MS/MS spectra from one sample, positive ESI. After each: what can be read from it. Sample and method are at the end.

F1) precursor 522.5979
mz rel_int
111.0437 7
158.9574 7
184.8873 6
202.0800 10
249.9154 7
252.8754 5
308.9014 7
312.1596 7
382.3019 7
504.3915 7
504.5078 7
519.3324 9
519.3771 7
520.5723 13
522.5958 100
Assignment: Ion formula probably C36H76N+. A better scan would help confirm this. It comes off at 9.5 min.

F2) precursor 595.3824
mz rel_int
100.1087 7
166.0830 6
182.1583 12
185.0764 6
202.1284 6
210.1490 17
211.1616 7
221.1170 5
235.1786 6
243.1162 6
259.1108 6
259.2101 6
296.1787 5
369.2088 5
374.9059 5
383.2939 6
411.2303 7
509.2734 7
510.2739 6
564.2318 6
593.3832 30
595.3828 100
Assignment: Ion formula probably C31H56NaO9+. This ion alone may not settle the call. It comes off at 6.4 min.

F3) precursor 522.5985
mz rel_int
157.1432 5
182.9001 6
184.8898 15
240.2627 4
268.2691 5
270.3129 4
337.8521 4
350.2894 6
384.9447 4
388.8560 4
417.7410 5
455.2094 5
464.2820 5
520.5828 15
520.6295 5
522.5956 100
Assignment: Ion formula probably C36H76N+. A better scan would help confirm this. It comes off at 10.0 min.

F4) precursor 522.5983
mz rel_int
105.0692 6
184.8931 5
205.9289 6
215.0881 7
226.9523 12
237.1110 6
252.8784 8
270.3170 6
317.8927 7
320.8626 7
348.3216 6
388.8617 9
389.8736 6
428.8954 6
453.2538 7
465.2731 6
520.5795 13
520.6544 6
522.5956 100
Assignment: Ion formula probably C36H76N+. A better scan would help confirm this. It comes off at 9.7 min.

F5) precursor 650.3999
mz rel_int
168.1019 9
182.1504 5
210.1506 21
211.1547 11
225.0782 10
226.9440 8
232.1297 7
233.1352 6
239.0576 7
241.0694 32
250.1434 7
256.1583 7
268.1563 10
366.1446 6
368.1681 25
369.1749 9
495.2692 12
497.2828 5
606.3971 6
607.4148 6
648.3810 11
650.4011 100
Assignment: Ion formula probably C32H57N3NaO9+. This ion alone may not settle the call. (p = 0.76). It comes off at 4.6 min.
Peaks:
  650.4011 = precursor
  366.1446 = C11H25N3NaO9+
  268.1563 = C14H22NO4+
  210.1506 = C12H20NO2+
  182.1504 = C9H21NNaO+
  168.1019 = C9H14NO2+

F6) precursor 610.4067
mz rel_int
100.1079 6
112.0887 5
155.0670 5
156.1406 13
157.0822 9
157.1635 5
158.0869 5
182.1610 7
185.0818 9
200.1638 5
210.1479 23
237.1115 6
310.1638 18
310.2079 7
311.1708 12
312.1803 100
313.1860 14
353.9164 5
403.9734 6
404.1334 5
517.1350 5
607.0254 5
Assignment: Ion formula probably C32H56N3O8+. This ion alone may not settle the call. (p = 0.79). It comes off at 4.7 min.
Peaks:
  312.1803 = C16H26NO5+
  311.1708 = C13H27O8+
  237.1115 = C13H17O4+
  210.1479 = C12H20NO2+
  200.1638 = C11H22NO2+
  185.0818 = C9H13O4+
  155.0670 = C3H11N2O5+

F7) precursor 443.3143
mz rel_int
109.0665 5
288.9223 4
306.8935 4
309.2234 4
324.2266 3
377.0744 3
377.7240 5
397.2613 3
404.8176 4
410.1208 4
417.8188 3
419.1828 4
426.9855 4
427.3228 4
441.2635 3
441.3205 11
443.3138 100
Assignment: Ion formula probably C26H44NaO4+. This ion alone may not settle the call. It comes off at 9.2 min.

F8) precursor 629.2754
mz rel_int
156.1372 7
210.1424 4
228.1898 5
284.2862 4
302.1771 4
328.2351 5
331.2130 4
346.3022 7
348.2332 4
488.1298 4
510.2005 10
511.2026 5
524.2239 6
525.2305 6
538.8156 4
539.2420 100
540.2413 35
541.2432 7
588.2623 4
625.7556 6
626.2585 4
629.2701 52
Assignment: Ion C36H38N4NaO5+, likely [M+Na]+ of C36H38N4O5; structure open. (p = 0.70). It comes off at 8.9 min.
Peaks:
  629.2701 = precursor
  210.1424 = C7H20N3O4+
  156.1372 = C9H18NO+

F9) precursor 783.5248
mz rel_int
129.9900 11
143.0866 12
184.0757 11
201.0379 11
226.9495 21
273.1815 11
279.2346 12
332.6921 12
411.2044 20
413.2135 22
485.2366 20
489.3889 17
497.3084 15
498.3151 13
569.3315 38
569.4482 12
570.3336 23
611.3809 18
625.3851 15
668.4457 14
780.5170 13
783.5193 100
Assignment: Ion formula probably C43H75O12+. This ion alone may not settle the call. (p = 0.53). It comes off at 10.0 min.
Peaks:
  783.5193 = precursor
  611.3809 = C33H55O10+
  569.3315 = C30H49O10+
  497.3084 = C27H45O8+
  489.3889 = C31H53O4+
  485.2366 = C24H37O10+
  411.2044 = C21H31O8+
  279.2346 = C18H31O2+
  273.1815 = C18H25O2+
  201.0379 = C8H9O6+
  143.0866 = C11H11+

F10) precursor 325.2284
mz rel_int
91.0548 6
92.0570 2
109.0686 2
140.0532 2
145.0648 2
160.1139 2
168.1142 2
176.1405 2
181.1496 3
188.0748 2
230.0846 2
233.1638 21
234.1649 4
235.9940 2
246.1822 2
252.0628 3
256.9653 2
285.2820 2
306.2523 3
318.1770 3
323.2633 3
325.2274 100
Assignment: Tentatively Denatonium, CC[N+](CC)(CC(=O)Nc1c(C)cccc1C)Cc1ccccc1 (C21H29N2O, [M]+). It comes off at 2.9 min.

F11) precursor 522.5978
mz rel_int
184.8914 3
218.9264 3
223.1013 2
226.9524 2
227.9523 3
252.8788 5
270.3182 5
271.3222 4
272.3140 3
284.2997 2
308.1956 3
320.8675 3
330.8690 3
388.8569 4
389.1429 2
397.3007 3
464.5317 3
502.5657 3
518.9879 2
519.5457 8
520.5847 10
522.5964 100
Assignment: Ion formula probably C36H76N+. It comes off at 11.1 min.

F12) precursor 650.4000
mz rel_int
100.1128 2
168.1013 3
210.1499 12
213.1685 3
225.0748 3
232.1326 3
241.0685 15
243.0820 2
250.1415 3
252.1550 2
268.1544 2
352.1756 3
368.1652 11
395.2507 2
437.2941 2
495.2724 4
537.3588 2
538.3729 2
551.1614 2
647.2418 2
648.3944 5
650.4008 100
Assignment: Ion formula probably C32H57N3NaO9+. This ion alone may not settle the call. (p = 0.79). It comes off at 4.6 min.
Peaks:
  537.3588 = C29H49N2O7+
  210.1499 = C12H20NO2+
  100.1128 = C6H14N+

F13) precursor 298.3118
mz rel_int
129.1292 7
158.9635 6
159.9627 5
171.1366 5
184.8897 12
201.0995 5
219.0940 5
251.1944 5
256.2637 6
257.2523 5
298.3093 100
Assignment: Ion formula probably C19H40NO+. A better scan would help confirm this. It comes off at 10.4 min.

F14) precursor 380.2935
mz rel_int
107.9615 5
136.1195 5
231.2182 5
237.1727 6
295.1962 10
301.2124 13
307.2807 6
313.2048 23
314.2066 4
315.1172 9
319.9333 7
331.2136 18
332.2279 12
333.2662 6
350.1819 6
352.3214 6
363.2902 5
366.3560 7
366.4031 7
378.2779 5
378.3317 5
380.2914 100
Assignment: Ion formula probably C24H39NNaO+. This ion alone may not settle the call. It comes off at 8.8 min.

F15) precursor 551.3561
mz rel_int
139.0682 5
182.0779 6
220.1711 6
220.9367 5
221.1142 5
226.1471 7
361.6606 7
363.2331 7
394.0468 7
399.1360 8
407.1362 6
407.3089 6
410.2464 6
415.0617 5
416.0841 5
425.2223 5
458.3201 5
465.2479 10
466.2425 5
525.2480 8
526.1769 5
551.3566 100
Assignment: Composition C29H52NaO8+; not identified further. This ion alone may not settle the call. It comes off at 6.4 min.

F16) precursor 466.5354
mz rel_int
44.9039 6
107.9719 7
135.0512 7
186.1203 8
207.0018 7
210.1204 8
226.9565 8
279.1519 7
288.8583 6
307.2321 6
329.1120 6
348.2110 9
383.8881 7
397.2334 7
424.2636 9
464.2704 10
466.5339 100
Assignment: Ion formula probably C32H68N+. A better scan would help confirm this. It comes off at 9.9 min.

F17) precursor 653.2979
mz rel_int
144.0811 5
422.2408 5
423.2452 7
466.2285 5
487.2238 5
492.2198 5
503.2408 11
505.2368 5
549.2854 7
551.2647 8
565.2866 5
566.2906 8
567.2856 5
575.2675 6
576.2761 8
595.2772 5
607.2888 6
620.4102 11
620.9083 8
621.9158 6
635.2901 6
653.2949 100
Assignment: Ion formula probably C37H41N4O7+. A better scan would help confirm this. (p = 0.74). It comes off at 9.6 min.
Peaks:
  653.2949 = precursor
  635.2901 = C37H39N4O6+ (loss of H2O)
  607.2888 = C36H39N4O5+ (loss of CH2O2)
  595.2772 = C36H39N2O6+ (loss of CH2N2O)
  575.2675 = C35H35N4O4+ (loss of C2H6O3)
  551.2647 = C33H35N4O4+
  492.2198 = C32H30NO4+
  144.0811 = C10H10N+

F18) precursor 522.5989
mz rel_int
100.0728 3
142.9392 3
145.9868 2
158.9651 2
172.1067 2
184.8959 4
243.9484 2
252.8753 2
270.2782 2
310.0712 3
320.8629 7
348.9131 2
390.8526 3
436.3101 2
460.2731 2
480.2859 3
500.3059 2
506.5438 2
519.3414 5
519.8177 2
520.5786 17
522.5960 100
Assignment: Ion formula probably C36H76N+. It comes off at 10.5 min.

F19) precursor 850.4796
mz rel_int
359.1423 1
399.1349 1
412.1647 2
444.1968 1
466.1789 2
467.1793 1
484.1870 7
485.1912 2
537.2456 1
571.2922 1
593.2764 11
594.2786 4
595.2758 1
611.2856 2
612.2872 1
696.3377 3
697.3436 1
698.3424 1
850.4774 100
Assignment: Ion C44H69N5NaO8S+, likely [M+Na]+ of C44H69N5O8S; structure open. This ion alone may not settle the call. (p = 0.76). It comes off at 6.4 min.

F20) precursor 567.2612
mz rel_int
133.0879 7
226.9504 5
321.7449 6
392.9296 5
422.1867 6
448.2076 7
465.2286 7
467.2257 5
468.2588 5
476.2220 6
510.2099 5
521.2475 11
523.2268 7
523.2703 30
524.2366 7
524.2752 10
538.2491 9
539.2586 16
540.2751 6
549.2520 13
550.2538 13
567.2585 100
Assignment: Ion C33H35N4O5+, likely [M+H]+ of C33H34N4O5; structure open. A better scan would help confirm this. (p = 0.89). It comes off at 8.0 min.
Peaks:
  567.2585 = precursor
  549.2520 = C33H33N4O4+ (loss of H2O)
  523.2703 = C32H35N4O3+ (loss of CO2)
  523.2268 = C32H31N2O5+ (loss of CH4N2)
  468.2588 = C30H34N3O2+ (loss of C3HNO3)
  465.2286 = C29H29N4O2+
  448.2076 = C27H30NO5+

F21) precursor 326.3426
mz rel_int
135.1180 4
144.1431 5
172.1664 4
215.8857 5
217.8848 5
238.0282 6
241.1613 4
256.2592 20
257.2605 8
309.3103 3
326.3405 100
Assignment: Ion formula probably C21H44NO+. It comes off at 9.7 min.

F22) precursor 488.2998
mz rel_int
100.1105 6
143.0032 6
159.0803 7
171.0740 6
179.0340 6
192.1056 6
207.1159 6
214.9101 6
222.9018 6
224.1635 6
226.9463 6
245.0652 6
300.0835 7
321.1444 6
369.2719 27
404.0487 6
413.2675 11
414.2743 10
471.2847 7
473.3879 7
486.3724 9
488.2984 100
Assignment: Ion formula probably C26H43NNaO6+. A better scan would help confirm this. It comes off at 3.0 min.

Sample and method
Species: Cyanobacteria
Instrument: maXis
Preparation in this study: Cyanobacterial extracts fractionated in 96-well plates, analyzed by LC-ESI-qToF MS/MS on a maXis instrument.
Method: LC-ESI-qToF MS/MS, maXis
Title: Cyanobacteria
MassIVE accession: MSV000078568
